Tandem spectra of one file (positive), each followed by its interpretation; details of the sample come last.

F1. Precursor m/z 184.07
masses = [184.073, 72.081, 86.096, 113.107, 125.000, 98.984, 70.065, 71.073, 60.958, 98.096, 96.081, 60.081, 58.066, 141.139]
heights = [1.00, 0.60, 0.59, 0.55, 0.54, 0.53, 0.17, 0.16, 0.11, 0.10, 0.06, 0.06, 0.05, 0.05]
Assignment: By mass alone: 70.065 C4H8N+, 60.081 C3H10N+, 58.066 C3H8N+. Possible markers: 70.065 (proline immonium). It comes off at 11.7 min.

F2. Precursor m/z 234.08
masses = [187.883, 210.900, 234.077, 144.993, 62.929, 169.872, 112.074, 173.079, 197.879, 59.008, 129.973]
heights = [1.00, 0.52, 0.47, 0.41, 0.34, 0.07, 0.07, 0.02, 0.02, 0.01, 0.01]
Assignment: Reads as inorganic or metal-containing ion. (p = 0.80). It comes off at 11.8 min.

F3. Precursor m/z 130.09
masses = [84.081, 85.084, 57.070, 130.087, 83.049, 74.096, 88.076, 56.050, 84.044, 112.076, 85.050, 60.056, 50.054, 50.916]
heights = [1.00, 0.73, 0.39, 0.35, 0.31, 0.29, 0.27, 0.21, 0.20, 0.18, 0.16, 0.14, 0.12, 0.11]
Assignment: Unknown. It comes off at 11.7 min.

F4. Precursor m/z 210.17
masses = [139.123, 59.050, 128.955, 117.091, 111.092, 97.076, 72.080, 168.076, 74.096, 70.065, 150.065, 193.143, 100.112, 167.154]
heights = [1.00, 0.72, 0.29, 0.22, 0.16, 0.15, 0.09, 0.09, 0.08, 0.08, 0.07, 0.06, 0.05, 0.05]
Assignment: By mass alone: 139.123 C8H15N2+, 111.092 C6H11N2+, 97.076 C5H9N2+, 74.096 C4H12N+. It comes off at 11.7 min.

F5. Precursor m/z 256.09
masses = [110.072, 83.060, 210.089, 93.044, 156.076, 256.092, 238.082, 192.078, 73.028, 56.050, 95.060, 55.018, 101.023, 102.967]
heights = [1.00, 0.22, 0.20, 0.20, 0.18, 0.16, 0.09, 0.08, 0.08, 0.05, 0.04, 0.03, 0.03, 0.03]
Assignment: By mass alone: 110.072 C5H8N3+, 93.044 C5H5N2+, 83.060 C4H7N2+, 73.028 C3H5O2+. Possible markers: 110.072 (histidine immonium). It comes off at 11.7 min.

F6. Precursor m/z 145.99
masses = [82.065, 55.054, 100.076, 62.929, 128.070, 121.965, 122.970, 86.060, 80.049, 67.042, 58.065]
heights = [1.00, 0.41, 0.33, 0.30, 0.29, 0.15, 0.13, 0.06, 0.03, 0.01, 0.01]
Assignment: Reads as inorganic or metal-containing ion. This scan alone may not settle the call. (p = 0.78). It comes off at 11.7 min.

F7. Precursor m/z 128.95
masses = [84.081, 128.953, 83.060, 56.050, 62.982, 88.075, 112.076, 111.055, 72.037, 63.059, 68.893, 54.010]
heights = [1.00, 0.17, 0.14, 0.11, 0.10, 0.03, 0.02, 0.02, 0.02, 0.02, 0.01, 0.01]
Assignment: Unknown. It comes off at 11.8 min.

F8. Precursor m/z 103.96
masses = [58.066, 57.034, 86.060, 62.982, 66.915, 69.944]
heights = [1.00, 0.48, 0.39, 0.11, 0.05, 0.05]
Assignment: Not annotated. It comes off at 11.7 min.

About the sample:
Organism: Homo sapiens
MS platform: Q Exactive
Clinical group: resistant hypertension patients
Material: urine
Smoking: ExSmoker
Extract: chloroform/methanol/water (1:3:1)
Method: pHILIC, Q Exactive, positive mode MS/MS
Dataset: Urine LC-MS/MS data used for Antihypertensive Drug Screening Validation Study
